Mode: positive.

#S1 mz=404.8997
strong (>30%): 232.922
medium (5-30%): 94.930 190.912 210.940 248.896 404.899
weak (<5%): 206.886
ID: Likely inorganic or metal-containing ion. Estimated probability 0.80. Retention 0.9 min.

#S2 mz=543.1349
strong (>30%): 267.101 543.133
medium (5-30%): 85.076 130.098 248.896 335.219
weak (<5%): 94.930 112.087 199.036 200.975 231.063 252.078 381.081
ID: No confident formula. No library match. Retention 0.9 min.

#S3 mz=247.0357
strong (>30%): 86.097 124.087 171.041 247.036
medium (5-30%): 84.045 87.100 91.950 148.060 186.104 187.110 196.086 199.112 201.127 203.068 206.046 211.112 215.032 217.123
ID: No confident formula. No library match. Retention 0.7 min.

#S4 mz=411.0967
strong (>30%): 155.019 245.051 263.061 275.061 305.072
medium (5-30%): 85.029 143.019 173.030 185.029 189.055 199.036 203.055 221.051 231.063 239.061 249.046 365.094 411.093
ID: Mass differences fit C6H10O5 to 249.046. Tentative formulas, best first: C16H19N4O7S+ (98% of fragment height). The first would be C16H18N4O7S as [M+H]+. If C16H19N4O7S+: fragment formulas: 365.094 C15H17N4O5S+, 305.072 C13H13N4O3S+, 275.061 C12H11N4O2S+, 263.061 C11H11N4O2S+, 249.046 C10H9N4O2S+, 245.051 C11H9N4OS+, 239.061 C9H11N4O2S+, 231.063 C8H11N2O6+, 203.055 C8H11O6+, 199.036 C7H7N2O5+, 189.055 C11H9O3+, 155.019 C3H7O7+, 143.019 C2H7O7+, 85.029 C4H5O2+. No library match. Retention 1.1 min.

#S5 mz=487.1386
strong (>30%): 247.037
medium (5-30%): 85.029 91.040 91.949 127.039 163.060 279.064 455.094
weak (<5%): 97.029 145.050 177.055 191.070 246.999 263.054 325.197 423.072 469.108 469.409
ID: No confident formula. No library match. Retention 0.8 min.

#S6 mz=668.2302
strong (>30%): 207.065 [C11H11O4+]
medium (5-30%): 175.039 [C10H7O3+] 193.049 [C10H9O4+] 363.086 [C21H15O6+]
weak (<5%): 147.044 [C9H7O2+]
ID: Best ion formula, uncertain: C34H38NO13+. Estimated probability 0.70. Retention 0.8 min.

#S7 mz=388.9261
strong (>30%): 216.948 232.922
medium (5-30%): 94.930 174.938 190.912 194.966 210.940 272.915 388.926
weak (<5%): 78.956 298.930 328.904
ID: Likely inorganic or metal-containing ion. Estimated probability 0.80. Retention 1.0 min.

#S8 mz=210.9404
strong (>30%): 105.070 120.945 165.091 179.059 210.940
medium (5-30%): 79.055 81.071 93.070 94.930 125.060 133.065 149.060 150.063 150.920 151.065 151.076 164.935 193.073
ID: Mass differences fit CH2O2 to 164.935, C2H4O2 to 150.920. No confident formula. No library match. Retention 1.0 min.

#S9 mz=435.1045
strong (>30%): 229.047 [C11H10NaO4+] 391.114
medium (5-30%): 86.097 94.930 108.084 208.098 210.940 255.061 262.896 435.106 [precursor]
weak (<5%): 124.988 147.115
ID: Best ion formula, uncertain: C22H20NaO8+. Estimated probability 0.69. Retention 1.0 min.

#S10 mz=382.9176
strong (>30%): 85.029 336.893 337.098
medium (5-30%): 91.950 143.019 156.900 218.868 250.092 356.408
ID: Likely inorganic or metal-containing ion. This scan alone may not settle the call. Estimated probability 0.78. Retention 1.1 min.

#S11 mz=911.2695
strong (>30%): 467.131 [C23H24NaO9+]
medium (5-30%): 379.151 [C21H24NaO5+] 391.115 [C21H20NaO6+] 423.141 [C22H24NaO7+] 435.105 [C22H20NaO8+]
weak (<5%): 229.047 261.052 261.074 [C12H14NaO5+] 483.106
ID: Best ion formula, uncertain: C46H48NaO18+. Estimated probability 0.81. Retention 0.8 min.

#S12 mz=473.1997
strong (>30%): 207.138 [C13H19O2+] 311.146 473.199 [precursor]
medium (5-30%): 85.029 [C4H5O2+] 149.096 [C10H13O+] 151.075 [C9H11O2+] 189.127 [C13H17O+] 249.146
weak (<5%): 123.081 [C8H11O+] 127.039 [C6H7O3+] 145.102 [C11H13+] 161.132 [C12H17+] 203.052 [C6H12NaO6+] 252.822 411.196
ID: Ion C20H34NaO11+, likely [M+Na]+ of C20H34O11; structure open. Estimated probability 0.89. Retention 1.2 min.

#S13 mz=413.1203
strong (>30%): 175.039 [C10H7O3+] 193.049 [C10H9O4+] 207.065 [C11H11O4+]
medium (5-30%): 147.044 [C9H7O2+] 165.055 [C9H9O3+] 191.070 [C11H11O3+] 303.065 [C19H11O4+] 363.086 [C21H15O6+ (loss of CH6O2)]
weak (<5%): 91.055 119.049 159.044 179.070 189.055 251.088 275.070 307.096 331.060 335.091
ID: Best ion formula, uncertain: C22H21O8+. Estimated probability 0.59. Retention 0.8 min.

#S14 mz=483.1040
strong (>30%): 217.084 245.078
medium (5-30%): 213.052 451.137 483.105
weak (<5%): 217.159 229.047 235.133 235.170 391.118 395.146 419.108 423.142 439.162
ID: Best ion formula, uncertain: C23H24KO9+. This ion alone may not settle the call. Retention 1.1 min.

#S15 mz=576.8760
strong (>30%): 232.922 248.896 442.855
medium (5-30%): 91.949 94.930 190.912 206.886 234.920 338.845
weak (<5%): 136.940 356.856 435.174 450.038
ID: Likely inorganic or metal-containing ion. Estimated probability 0.65. Retention 1.0 min.

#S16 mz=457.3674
strong (>30%): 191.179 [C14H23+] 203.179 [C15H23+]
medium (5-30%): 95.086 [C7H11+] 107.086 [C8H11+] 109.101 [C8H13+] 119.086 [C9H11+] 121.101 [C9H13+] 133.101 [C10H13+] 135.117 [C10H15+] 147.117 [C11H15+] 149.133 [C11H17+] 163.148 [C12H19+] 177.164 [C13H21+] 189.164 [C14H21+] 205.195 [C15H25+] 217.195 [C16H25+] 249.185 [C16H25O2+] 439.356
ID: Tentatively Oleanolic acid, CC1(C)CCC2(C(=O)O)CCC3(C)C(=CCC4C5(C)CCC(O)C(C)(C)C5CCC43C)C2C1 or a related isomer (C30H48O3, [M+H]+). Likely class: Prenol lipids. Estimated probability 0.67. Retention 6.3 min.
Structure candidates for C30H48O3 [M+H]+, most likely first: Oleanolic acid, CC1(C)CCC2(C(=O)O)CCC3(C)C(=CCC4C5(C)CCC(O)C(C)(C)C5CCC43C)C2C1: 10%; Ursolic acid, CC1CCC2(C(=O)O)CCC3(C)C(=CCC4C5(C)CCC(O)C(C)(C)C5CCC43C)C2C1C: 10%; Katonic acid, CC1(C(=O)O)CCC2(C)CCC3(C)C(=CCC4C5(C)CCC(O)C(C)(C)C5CCC43C)C2C1: 7%; Ursolic acid (Malol), CC1CC(C(=O)O)C2CCC3(C)C(=CCC4C5(C)CCC(O)C(C)(C)C5CCC43C)C2C1C: 5%; Oleanolic Acid (Caryophyllin), CC1(C)CC(C(=O)O)C2CCC3(C)C(=CCC4C5(C)CCC(O)C(C)(C)C5CCC43C)C2C1: 5%; other: 63%

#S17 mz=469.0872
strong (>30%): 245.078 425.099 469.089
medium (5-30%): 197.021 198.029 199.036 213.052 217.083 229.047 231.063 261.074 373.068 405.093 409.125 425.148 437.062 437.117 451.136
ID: Mass differences fit CH4O to 437.062, CO2 to 425.099. No confident formula. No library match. Retention 0.8 min.

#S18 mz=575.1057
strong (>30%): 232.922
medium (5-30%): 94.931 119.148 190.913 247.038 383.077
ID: Likely inorganic or metal-containing ion. Estimated probability 0.65. Retention 1.1 min.

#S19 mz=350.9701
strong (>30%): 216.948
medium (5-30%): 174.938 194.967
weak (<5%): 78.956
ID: Likely inorganic or metal-containing ion. Estimated probability 0.65. Retention 0.9 min.

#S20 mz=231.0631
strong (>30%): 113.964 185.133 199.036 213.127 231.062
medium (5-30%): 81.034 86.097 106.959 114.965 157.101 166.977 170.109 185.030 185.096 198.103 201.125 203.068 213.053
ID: Mass differences fit H2O to 213.053, CO to 203.068. No confident formula. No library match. Retention 1.2 min.

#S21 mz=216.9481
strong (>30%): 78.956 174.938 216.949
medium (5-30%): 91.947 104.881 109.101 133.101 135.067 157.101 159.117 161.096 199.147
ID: Best ion formula, uncertain: C9H3ClNaOS+. Retention 1.0 min.

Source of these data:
Source: Stachytarpheta cayennensis
Instrument: Q Exactive
Sample: method: C18 reverse phase, positive mode, Q Exactive; material: plant; latitude and longitude as deposited: 21.62 N, 158.01 W; extract: methanol-water (4:1)
Title: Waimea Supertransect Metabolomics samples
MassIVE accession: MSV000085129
